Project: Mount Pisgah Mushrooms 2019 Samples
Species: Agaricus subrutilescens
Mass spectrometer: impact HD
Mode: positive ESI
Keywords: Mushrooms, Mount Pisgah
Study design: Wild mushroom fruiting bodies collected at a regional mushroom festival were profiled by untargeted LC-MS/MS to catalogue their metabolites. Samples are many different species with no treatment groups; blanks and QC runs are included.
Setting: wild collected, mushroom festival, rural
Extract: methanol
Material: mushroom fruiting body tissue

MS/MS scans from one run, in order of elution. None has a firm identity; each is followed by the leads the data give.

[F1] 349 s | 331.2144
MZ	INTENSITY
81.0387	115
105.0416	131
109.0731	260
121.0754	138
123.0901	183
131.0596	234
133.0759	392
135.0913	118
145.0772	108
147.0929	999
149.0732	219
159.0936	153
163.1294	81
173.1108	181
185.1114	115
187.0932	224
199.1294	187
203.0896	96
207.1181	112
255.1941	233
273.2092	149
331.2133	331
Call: Low-mass fragments fit 135.0913 C8H11N2+, 133.0759 C8H9N2+, 131.0596 C8H7N2+, 121.0754 C7H9N2+. No formula scored well. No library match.

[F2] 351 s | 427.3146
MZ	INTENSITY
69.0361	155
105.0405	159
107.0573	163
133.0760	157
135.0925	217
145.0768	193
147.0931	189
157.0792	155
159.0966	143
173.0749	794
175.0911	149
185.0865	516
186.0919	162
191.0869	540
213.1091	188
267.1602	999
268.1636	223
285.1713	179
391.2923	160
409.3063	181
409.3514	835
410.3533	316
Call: Mass differences fit 2 H2O to 391.2923. Low-mass fragments fit 133.0760 C8H9N2+. No formula scored well. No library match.

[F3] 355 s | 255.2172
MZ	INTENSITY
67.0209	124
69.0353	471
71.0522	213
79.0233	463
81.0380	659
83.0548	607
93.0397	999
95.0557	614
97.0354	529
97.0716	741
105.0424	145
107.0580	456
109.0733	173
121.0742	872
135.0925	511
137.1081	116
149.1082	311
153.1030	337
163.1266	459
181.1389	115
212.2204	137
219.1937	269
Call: Low-mass fragments fit 153.1030 C8H13N2O+, 137.1081 C8H13N2+. No formula scored well. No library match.

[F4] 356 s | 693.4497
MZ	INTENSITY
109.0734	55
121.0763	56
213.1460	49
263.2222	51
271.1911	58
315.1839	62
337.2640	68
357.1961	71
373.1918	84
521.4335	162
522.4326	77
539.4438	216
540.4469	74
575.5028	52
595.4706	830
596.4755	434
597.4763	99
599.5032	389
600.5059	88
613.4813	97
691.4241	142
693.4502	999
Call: Tentative composition C39H66O8P+. A better scan would help confirm this.

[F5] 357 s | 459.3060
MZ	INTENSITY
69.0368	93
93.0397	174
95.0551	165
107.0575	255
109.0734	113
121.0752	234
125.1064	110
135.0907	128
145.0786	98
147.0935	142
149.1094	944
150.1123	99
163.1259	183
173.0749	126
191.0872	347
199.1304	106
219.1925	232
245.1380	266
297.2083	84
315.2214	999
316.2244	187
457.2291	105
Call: Low-mass fragments fit 125.1064 C7H13N2+, 121.0752 C7H9N2+. No formula scored well. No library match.

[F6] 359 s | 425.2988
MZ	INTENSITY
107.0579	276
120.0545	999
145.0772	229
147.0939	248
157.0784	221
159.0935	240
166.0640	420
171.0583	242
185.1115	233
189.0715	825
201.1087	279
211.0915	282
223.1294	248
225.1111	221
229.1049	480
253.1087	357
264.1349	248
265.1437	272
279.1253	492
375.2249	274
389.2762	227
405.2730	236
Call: Mass differences fit 2 H2O to 389.2762. No formula scored well. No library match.

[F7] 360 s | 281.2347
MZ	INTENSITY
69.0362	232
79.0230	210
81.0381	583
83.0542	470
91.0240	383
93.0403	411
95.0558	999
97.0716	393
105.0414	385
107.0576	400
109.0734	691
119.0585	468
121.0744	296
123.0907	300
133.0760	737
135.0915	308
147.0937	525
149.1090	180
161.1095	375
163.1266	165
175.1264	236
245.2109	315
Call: Low-mass fragments fit 135.0915 C8H11N2+. No formula scored well. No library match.

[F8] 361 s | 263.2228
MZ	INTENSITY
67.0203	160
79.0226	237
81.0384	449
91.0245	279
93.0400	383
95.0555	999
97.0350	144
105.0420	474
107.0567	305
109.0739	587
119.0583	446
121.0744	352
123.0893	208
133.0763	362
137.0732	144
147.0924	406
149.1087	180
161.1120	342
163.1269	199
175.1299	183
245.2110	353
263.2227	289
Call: Tentative composition C14H31O4+. May be an in-source fragment. Much of the strong signal is not assigned to this ion.

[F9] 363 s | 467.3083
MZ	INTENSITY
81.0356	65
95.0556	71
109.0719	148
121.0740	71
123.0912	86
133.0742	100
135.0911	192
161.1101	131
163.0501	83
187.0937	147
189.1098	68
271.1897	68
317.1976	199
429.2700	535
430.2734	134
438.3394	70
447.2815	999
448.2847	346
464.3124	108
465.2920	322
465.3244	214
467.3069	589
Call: Low-mass fragments fit 135.0911 C8H11N2+, 123.0912 C7H11N2+. No formula scored well. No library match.

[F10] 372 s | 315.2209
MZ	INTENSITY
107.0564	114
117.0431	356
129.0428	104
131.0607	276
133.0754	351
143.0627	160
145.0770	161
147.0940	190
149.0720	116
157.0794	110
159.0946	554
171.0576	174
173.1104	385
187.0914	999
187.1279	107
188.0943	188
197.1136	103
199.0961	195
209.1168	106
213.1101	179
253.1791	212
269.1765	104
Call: No formula scored well. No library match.

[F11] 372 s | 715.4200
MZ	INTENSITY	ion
95.0546	78
137.0353	208	C4H10O3P+
184.0543	73
203.1238	73
221.1354	96
231.1197	72
249.1332	999	C11H21O6+
250.1372	182
263.2237	152
267.1447	308	C11H23O7+
337.2626	90
575.5015	428
576.5022	172
585.4141	760
586.4177	346
587.4207	87
599.5043	509
600.5071	197
617.4414	159	C37H61O7+ loss of H3PO4
618.4435	94
621.4826	238
713.4402	108
Call: Tentative composition C37H64O11P+. This ion alone may not settle the call. Estimated probability 0.72.

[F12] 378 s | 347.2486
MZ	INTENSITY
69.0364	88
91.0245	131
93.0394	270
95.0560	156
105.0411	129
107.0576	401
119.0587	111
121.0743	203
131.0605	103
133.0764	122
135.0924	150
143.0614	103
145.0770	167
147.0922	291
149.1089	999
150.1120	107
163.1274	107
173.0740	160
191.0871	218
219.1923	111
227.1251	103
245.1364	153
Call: Low-mass fragments fit 133.0764 C8H9N2+, 131.0605 C8H7N2+. No formula scored well. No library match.

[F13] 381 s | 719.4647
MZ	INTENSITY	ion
95.0564	103
120.9397	188
135.0924	95
137.1057	87
173.1122	101
184.0522	111	C12H8O2+•
263.2235	78
306.2631	71
439.2139	79
575.5011	943
576.5040	316
577.5146	160
599.5019	619	C37H68NaO4+ loss of C2HO4P
600.5051	341
601.5131	201
603.5382	75
621.4843	999	C39H66NaO4+ loss of H3PO4
622.4915	368	C39H67NaO4+•
623.4998	121	C39H68NaO4+ loss of HO4P
716.4661	101
717.4738	186
719.4652	494	precursor
Call: Ion C39H69NaO8P+, likely [M+Na]+ of C39H69O8P; structure open. Class: Glycerophospholipids. A better scan would help confirm this. Estimated probability 0.78.

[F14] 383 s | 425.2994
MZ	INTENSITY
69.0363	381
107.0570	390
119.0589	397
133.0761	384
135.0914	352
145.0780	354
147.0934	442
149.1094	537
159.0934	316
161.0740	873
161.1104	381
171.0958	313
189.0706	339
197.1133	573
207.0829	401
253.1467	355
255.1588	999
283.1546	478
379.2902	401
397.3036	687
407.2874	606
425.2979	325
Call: Mass differences fit H2O to 407.2874, CO to 397.3036. Low-mass fragments fit 135.0914 C8H11N2+, 133.0761 C8H9N2+. No formula scored well. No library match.

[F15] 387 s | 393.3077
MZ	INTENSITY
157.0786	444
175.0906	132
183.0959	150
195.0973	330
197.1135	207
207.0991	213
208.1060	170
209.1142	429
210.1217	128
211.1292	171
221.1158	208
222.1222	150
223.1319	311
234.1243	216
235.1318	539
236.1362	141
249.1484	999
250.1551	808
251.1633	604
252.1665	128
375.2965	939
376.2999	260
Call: Mass differences fit H2O to 375.2965. No formula scored well. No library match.

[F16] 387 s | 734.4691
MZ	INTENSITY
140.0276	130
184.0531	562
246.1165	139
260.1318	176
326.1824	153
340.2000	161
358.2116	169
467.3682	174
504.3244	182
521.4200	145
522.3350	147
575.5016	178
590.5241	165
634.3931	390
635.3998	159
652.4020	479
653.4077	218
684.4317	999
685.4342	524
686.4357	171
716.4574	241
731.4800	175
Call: Mass differences fit H2O to 716.4574. No formula scored well. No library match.

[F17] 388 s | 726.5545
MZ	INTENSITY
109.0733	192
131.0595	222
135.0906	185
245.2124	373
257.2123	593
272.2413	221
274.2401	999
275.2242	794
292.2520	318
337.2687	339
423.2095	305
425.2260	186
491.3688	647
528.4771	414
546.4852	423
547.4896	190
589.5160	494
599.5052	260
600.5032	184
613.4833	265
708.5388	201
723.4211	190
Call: Tentative composition C41H76NO9+. A better scan would help confirm this.

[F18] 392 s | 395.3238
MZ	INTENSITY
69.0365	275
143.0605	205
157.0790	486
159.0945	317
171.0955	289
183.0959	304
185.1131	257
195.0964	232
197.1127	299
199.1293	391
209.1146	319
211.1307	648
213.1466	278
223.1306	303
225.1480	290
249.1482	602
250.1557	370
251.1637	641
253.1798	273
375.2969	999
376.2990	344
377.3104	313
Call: Low-mass fragments fit 143.0605 C9H7N2+. No formula scored well. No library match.

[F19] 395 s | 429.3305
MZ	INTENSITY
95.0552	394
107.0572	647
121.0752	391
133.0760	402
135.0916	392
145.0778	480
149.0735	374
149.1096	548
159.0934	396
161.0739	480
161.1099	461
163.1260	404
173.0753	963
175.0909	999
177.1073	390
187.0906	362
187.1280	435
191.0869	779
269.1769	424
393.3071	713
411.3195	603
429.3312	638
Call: Mass differences fit H2O to 411.3195, 2 H2O to 393.3071. Low-mass fragments fit 135.0916 C8H11N2+, 133.0760 C8H9N2+, 121.0752 C7H9N2+. No formula scored well. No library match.

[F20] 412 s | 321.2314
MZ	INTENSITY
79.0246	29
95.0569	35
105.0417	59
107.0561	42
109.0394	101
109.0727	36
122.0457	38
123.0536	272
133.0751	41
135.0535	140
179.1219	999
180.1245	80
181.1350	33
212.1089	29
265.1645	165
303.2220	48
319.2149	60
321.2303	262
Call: Low-mass fragments fit 109.0394 C5H5N2O+. Ranked ion formulas (unconfirmed): C14H33N4O2S+ (43% of fragment height). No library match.

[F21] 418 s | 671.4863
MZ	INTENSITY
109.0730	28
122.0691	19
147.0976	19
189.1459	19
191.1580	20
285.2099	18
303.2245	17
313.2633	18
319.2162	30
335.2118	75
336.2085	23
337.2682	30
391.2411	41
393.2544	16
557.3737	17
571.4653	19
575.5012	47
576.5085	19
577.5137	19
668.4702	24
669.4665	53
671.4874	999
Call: No formula scored well. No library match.

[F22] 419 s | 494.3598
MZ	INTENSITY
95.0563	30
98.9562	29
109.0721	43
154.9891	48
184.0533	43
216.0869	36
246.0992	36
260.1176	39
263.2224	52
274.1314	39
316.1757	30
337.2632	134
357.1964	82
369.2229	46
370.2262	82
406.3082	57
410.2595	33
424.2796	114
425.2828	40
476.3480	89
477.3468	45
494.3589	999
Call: Mass differences fit H2O to 476.3480. No formula scored well. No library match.
